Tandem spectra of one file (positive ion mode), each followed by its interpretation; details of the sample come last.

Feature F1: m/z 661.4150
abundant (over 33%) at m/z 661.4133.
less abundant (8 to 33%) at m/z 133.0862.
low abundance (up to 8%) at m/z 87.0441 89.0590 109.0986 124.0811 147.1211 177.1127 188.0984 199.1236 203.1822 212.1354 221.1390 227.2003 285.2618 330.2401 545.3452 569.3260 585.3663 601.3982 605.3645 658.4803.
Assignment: Tentative composition C34H61O12+. Retention 6.7 min.

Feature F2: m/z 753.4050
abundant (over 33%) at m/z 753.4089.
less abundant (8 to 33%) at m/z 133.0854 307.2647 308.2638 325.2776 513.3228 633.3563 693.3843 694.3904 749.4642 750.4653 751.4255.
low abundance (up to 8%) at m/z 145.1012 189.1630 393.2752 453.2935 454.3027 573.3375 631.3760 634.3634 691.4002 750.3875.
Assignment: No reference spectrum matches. No confident formula. Neutral losses: C2H4O2 to 693.3843, C6H12O6 to 573.3375. Low-mass fragments fit 145.1012 C11H13+. Retention 6.6 min.

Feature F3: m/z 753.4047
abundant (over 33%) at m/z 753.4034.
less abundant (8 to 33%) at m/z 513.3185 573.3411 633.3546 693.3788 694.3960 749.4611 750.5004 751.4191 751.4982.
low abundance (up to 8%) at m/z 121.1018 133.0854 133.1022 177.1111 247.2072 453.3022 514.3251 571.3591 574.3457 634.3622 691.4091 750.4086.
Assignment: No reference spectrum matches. No confident formula. Neutral losses: C6H12O6 to 573.3411. Low-mass fragments fit 121.1018 C9H13+. Retention 6.7 min.

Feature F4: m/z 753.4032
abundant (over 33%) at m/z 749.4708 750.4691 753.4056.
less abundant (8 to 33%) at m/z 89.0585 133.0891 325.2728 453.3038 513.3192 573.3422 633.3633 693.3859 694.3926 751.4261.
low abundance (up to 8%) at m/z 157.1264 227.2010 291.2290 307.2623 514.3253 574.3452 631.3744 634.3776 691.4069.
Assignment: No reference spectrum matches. No confident formula. Neutral losses: C6H12O6 to 573.3422. Low-mass fragments fit 89.0585 C4H9O2+. Possible markers: 89.0585 (polyethylene glycol unit). Retention 6.6 min.

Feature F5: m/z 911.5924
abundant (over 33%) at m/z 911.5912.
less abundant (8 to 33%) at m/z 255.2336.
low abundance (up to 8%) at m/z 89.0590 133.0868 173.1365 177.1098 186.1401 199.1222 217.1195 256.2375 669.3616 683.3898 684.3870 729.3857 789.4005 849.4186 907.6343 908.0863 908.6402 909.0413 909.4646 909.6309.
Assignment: Tentative composition C44H88NaO17+. Retention 6.7 min.

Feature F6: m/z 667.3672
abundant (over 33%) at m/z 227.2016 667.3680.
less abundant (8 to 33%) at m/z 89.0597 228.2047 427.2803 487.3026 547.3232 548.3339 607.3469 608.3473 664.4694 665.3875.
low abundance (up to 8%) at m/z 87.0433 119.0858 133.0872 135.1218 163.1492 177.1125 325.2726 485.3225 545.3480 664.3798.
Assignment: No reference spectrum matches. No confident formula. Neutral losses: C2H4O2 to 607.3469, C6H12O6 to 487.3026. Low-mass fragments fit 89.0597 C4H9O2+, 87.0433 C4H7O2+. Retention 6.6 min.

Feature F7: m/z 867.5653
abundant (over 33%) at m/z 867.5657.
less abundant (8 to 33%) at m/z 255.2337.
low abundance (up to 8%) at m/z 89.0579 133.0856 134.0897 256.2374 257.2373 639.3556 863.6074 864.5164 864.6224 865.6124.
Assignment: Tentative composition C42H84NaO16+. Another ion of the same compound would help confirm this. Retention 6.7 min.

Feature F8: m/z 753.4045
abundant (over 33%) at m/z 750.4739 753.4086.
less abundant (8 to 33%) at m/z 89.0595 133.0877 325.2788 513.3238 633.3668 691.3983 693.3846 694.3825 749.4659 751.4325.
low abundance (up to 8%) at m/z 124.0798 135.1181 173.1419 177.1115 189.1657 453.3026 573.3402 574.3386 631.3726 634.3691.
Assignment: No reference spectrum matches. No confident formula. Neutral losses: C2H4O2 to 693.3846, C6H12O6 to 573.3402. Low-mass fragments fit 89.0595 C4H9O2+. Possible markers: 89.0595 (polyethylene glycol unit). Retention 6.6 min.

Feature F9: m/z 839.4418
abundant (over 33%) at m/z 839.4411 [C41H68NaO16+ precursor].
less abundant (8 to 33%) at m/z 133.0881 539.3354 [C31H48NaO6+] 599.3586 [C28H55O13+] 659.3741 [C35H56NaO10+] 719.3921 [C37H60NaO12+] 777.4363 [C40H66NaO13+ (loss of CH2O3)] 779.4165 [C39H64NaO14+ (loss of C2H4O2)] 837.4617.
low abundance (up to 8%) at m/z 87.0442 [C4H7O2+] 89.0592 [C4H9O2+] 131.0810 227.1983 247.2065 [C17H27O+] 479.3151 [C29H44NaO4+] 600.3640 [C33H53NaO8+•] 660.3843 [C35H57NaO10+•] 717.4479 778.4426 [C40H67NaO13+•] 780.4329 781.4186 836.4597.
Assignment: Tentative composition C41H68NaO16+. A better scan would help confirm this. Confidence 0.74. Retention 6.7 min.

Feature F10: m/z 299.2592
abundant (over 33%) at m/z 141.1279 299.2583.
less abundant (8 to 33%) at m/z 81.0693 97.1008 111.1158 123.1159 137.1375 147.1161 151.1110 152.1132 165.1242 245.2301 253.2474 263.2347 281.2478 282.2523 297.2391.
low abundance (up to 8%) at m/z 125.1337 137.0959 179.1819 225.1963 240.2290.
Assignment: C18H35O3+; most likely C18H34O3 as [M+H]+. No structure assigned. Retention 6.6 min.

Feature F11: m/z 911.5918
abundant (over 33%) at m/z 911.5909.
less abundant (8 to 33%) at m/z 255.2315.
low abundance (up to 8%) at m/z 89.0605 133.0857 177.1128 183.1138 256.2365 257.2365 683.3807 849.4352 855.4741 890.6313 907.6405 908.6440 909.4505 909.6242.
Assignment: [M+Na]+ of C44H88O17; probably CCCCCCCCCCCCCC(=O)OCCOCCOCCOCCOCCOCCOCCOCCOCCOCCOCCOCCOCCOCCOCCO or a near isomer. Retention 6.7 min.

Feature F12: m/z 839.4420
abundant (over 33%) at m/z 839.4418 [C41H68NaO16+ precursor].
less abundant (8 to 33%) at m/z 539.3319 [C31H48NaO6+] 599.3537 [C33H52NaO8+] 659.3716 [C35H56NaO10+] 719.4000 777.4396 [C40H66NaO13+ (loss of CH2O3)] 779.4214 780.4258 837.4595.
low abundance (up to 8%) at m/z 171.1196 201.1131 227.2011 [C14H27O2+] 291.2325 [C19H31O2+] 479.3163 540.3380 [C31H49NaO6+•] 600.3685 657.4113 660.3845 [C35H57NaO10+•] 717.4107 720.4046 781.4177 836.4907.
Assignment: Tentative composition C41H68NaO16+. A better scan would help confirm this. Confidence 0.79. Retention 6.7 min.

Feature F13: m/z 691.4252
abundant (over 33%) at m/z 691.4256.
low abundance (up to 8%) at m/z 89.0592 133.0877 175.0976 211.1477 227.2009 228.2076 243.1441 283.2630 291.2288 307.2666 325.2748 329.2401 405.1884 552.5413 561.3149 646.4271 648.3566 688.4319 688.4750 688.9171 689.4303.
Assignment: Tentative composition C33H64NaO13+. Another ion of the same compound would help confirm this. Retention 6.6 min.

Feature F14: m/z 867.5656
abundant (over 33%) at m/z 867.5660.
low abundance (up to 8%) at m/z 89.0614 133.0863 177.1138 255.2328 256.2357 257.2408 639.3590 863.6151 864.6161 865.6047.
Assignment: Tentative composition C42H84NaO16+. Another ion of the same compound would help confirm this. Retention 6.7 min.

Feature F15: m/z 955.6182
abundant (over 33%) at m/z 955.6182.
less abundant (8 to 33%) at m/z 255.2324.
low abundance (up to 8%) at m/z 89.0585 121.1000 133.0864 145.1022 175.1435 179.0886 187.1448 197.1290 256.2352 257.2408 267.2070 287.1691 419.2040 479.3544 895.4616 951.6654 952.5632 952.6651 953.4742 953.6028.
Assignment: Tentative composition C46H92NaO18+. Another ion of the same compound would help confirm this. Retention 6.7 min.

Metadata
Sample origin: Homo sapiens
Instrument: maXis
Study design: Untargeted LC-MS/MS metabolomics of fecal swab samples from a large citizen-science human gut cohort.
Clinical group: unhealthy (not otherwise specified)
Material: feces
Extract: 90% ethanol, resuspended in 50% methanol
Dataset: AmericanGut3K dataset
